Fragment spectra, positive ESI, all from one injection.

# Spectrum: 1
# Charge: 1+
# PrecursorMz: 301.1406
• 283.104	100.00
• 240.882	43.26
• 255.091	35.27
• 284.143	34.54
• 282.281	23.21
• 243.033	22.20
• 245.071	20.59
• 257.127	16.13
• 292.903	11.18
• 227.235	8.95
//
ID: Composition C16H22NaO4+; not identified further. This ion alone may not settle the call. Eluted at 3.3 min.

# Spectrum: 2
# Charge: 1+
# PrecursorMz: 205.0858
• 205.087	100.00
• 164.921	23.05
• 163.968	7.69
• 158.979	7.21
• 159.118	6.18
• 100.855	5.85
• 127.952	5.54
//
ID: Best ion formula, uncertain: C12H13O3+. This scan alone may not settle the call. Eluted at 3.5 min.

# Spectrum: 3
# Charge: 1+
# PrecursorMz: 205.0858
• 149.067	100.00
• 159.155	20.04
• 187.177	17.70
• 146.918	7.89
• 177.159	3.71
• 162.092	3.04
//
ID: Best ion formula, uncertain: C12H13O3+. This scan alone may not settle the call. Much of the strong signal is not assigned to this ion. Eluted at 3.5 min.

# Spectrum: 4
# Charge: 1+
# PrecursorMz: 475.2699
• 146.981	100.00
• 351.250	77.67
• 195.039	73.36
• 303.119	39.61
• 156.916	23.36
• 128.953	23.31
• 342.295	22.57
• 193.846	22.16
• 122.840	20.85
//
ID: Best ion formula, uncertain: C28H35N4O3+. This scan alone may not settle the call. Eluted at 3.6 min.

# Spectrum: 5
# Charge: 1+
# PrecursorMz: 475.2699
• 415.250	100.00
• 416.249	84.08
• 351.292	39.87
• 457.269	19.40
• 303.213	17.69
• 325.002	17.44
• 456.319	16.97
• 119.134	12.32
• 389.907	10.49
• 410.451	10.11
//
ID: Best ion formula, uncertain: C28H35N4O3+. This scan alone may not settle the call. Eluted at 3.6 min.

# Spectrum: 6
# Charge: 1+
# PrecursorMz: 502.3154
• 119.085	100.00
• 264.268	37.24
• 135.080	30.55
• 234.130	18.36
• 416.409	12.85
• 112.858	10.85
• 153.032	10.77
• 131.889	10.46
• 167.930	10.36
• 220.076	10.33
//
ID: Fragments with one fitting formula: 135.080 C9H11O+, 119.085 C9H11+. Eluted at 3.8 min.

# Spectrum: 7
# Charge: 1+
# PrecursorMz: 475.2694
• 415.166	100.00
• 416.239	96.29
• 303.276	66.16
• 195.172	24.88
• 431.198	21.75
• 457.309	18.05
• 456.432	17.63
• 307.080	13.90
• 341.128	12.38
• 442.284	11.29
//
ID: Best ion formula, uncertain: C28H35N4O3+. This scan alone may not settle the call. Much of the strong signal is not assigned to this ion. Eluted at 3.9 min.

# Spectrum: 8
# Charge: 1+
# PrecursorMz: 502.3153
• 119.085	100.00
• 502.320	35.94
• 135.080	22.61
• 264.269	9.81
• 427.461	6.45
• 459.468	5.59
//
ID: Formula candidates: C29H44NO6+ (score 0.73, explains 78%). Assuming C29H44NO6+: fragment formulas: 264.269 C18H34N+, 135.080 C9H11O+, 119.085 C9H11+. Eluted at 4.0 min.

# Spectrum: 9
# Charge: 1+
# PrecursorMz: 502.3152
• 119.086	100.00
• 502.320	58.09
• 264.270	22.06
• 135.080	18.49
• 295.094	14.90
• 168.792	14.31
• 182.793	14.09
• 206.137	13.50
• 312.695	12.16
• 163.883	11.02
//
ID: Fragments with one fitting formula: 119.086 C9H11+. Formula candidates: C29H44NO6+ (score 0.18, explains 32%). Eluted at 4.2 min.

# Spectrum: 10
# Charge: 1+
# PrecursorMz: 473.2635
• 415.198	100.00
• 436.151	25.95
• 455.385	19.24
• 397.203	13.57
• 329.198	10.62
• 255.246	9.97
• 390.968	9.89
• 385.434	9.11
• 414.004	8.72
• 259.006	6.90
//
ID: Best ion formula, uncertain: C26H37N2O6+. This scan alone may not settle the call. Estimated probability 0.71. Eluted at 4.2 min.
Annotated peaks: 415.198 C23H29NO6+•; 329.198 C20H27NO3+•

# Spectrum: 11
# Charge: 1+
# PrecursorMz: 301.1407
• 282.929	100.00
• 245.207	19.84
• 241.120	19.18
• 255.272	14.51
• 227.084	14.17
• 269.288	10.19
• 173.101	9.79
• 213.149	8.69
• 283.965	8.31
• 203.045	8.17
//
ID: Best ion formula, uncertain: C16H22NaO4+. This scan alone may not settle the call. Eluted at 4.3 min.

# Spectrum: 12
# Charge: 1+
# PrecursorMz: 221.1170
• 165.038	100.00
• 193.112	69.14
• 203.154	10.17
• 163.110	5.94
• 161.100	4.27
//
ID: Composition C13H17O3+; not identified further. This scan alone may not settle the call. Much of the strong signal is not assigned to this ion. Eluted at 4.4 min.

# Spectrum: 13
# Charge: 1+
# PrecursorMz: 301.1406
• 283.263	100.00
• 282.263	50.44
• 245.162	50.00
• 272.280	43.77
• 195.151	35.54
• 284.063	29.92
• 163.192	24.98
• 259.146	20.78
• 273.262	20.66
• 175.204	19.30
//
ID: Best ion formula, uncertain: C16H22NaO4+. This ion alone may not settle the call. Eluted at 4.7 min.

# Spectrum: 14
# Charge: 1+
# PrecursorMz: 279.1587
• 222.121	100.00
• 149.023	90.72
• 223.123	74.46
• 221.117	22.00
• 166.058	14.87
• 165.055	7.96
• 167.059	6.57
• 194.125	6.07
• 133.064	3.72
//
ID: C16H23O4+; most likely C16H22O4 as [M+H]+. No structure assigned. Eluted at 4.7 min.

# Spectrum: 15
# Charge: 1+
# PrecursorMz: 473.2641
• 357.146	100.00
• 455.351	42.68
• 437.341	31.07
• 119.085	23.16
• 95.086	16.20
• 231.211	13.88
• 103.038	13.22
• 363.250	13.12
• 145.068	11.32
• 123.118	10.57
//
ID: Fragments with one fitting formula: 119.085 C9H11+, 103.038 C4H7O3+, 95.086 C7H11+. Eluted at 4.7 min.

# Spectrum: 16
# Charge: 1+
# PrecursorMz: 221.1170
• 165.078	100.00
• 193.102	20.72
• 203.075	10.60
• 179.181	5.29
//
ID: Composition C13H17O3+; not identified further. This scan alone may not settle the call. Much of the strong signal is not assigned to this ion. Eluted at 4.8 min.

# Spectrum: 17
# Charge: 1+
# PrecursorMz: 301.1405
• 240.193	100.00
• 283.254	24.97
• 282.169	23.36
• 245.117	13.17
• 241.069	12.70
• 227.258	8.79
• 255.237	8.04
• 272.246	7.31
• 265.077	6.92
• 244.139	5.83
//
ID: Composition C16H22NaO4+; not identified further. This ion alone may not settle the call. Eluted at 4.9 min.

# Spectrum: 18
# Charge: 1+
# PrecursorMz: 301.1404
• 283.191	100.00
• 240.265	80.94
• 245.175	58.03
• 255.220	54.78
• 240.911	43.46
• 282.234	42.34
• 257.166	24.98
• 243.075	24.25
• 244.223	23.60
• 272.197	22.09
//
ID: Best ion formula, uncertain: C16H22NaO4+. This ion alone may not settle the call. Eluted at 5.0 min.

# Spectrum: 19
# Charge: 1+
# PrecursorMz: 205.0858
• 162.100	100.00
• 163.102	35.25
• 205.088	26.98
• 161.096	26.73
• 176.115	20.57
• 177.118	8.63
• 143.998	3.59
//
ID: Best ion formula, uncertain: C12H13O3+. This scan alone may not settle the call. Eluted at 5.1 min.

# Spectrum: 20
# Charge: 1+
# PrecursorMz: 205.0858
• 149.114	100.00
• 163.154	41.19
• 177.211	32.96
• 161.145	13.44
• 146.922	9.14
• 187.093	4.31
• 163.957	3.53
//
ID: Best ion formula, uncertain: C12H13O3+. This scan alone may not settle the call. Much of the strong signal is not assigned to this ion. Eluted at 5.1 min.

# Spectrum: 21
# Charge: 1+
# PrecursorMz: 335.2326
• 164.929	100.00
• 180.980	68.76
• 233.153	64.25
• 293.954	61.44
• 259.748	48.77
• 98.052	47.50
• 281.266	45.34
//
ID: Best ion formula, uncertain: C19H31N2O3+. This scan alone may not settle the call. Eluted at 5.2 min.

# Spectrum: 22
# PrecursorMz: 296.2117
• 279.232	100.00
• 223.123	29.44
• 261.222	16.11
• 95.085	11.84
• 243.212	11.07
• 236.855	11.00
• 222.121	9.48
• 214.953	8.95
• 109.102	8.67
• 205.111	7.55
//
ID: Fragments with one fitting formula: 109.102 C8H13+, 95.085 C7H11+. Eluted at 5.3 min.

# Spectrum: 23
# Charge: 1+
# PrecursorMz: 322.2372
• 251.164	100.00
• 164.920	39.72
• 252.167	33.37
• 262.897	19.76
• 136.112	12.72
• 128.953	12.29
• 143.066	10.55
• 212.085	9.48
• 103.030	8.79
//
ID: Best ion formula, uncertain: C19H32NO3+. This scan alone may not settle the call. Eluted at 5.3 min.

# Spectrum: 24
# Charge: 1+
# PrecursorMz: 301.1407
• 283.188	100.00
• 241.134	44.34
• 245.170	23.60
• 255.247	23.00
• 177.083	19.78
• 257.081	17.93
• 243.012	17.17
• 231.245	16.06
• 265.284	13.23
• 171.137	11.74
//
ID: Best ion formula, uncertain: C16H22NaO4+. This scan alone may not settle the call. Eluted at 5.4 min.

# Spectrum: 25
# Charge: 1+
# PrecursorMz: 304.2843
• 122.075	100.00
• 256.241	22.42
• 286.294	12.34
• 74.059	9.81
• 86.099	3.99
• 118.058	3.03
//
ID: Composition C17H38NO3+; not identified further. This scan alone may not settle the call. Much of the strong signal is not assigned to this ion. Eluted at 5.7 min.

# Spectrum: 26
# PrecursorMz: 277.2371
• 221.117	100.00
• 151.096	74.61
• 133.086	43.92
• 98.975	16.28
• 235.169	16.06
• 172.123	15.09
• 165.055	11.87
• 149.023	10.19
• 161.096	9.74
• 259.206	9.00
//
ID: C15H33O4+; most likely C15H32O4 as [M+H]+. No structure assigned. Eluted at 5.7 min.

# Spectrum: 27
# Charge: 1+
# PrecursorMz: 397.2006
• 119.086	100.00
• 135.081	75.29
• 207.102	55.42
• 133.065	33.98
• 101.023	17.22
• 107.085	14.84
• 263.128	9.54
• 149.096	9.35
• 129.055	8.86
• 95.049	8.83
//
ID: Best ion formula, uncertain: C24H29O5+. Estimated probability 0.58. Eluted at 5.8 min.
Possible structures for C24H30O6 [M+H-H2O]+ (probability): Dimethyldibenzylidene sorbitol, Cc1ccc(C2OC3COC(c4ccc(C)c(C)c4)OC3C(C(O)CO)O2)cc1C (10%); Cc1cc(C)cc(C2OC3COC(c4cc(C)cc(C)c4)OC3C(C(O)CO)O2)c1 (3%); something else (87%)
Annotated peaks: 263.128 C15H19O4+; 207.102 C12H15O3+; 149.096 C10H13O+; 135.081 C9H11O+; 133.065 C9H9O+; 129.055 C6H9O3+; 119.086 C9H11+; 107.085 C8H11+; 101.023 C4H5O3+; 95.049 C6H7O+

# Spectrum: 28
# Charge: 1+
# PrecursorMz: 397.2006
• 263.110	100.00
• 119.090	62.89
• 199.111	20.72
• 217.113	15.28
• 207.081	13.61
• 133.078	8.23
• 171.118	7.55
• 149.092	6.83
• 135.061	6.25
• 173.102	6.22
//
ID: Composition C24H29O5+; not identified further. This scan alone may not settle the call. Much of the strong signal is not assigned to this ion. Eluted at 5.8 min.

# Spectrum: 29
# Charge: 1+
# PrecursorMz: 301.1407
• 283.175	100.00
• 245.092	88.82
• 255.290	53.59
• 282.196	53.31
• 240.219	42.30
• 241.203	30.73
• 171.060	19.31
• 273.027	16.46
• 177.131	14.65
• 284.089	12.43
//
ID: Best ion formula, uncertain: C16H22NaO4+. This scan alone may not settle the call. Eluted at 5.8 min.

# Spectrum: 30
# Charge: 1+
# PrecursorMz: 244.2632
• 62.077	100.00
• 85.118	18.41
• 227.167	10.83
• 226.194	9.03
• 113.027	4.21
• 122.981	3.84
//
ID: Best ion formula, uncertain: C15H34NO+. This scan alone may not settle the call. Much of the strong signal is not assigned to this ion. Eluted at 5.9 min.

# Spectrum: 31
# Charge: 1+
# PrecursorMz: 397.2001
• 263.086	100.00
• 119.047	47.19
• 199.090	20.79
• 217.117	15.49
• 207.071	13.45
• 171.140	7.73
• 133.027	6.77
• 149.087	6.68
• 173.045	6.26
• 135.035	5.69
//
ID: Composition C24H29O5+; not identified further. This scan alone may not settle the call. Much of the strong signal is not assigned to this ion. Eluted at 5.9 min.

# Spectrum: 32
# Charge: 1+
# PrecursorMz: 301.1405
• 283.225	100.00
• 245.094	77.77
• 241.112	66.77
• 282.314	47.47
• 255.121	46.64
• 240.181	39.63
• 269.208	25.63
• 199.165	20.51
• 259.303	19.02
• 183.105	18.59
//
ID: Best ion formula, uncertain: C16H22NaO4+. This scan alone may not settle the call. Eluted at 5.9 min.

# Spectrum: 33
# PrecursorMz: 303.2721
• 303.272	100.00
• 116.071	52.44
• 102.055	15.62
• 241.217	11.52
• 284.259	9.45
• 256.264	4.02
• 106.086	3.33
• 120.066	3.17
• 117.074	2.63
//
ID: Composition C17H36NO3+; not identified further. What was isolated is the M+1 isotope of that ion. Estimated probability 0.92. Eluted at 6.0 min.

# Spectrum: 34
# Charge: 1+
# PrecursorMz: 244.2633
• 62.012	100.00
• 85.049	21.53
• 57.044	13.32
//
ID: Best ion formula, uncertain: C15H34NO+. Much of the strong signal is not assigned to this ion. Eluted at 6.1 min.

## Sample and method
Species: Homo sapiens
Extract: modified Folch chloroform/methanol
Material: plasma
Method: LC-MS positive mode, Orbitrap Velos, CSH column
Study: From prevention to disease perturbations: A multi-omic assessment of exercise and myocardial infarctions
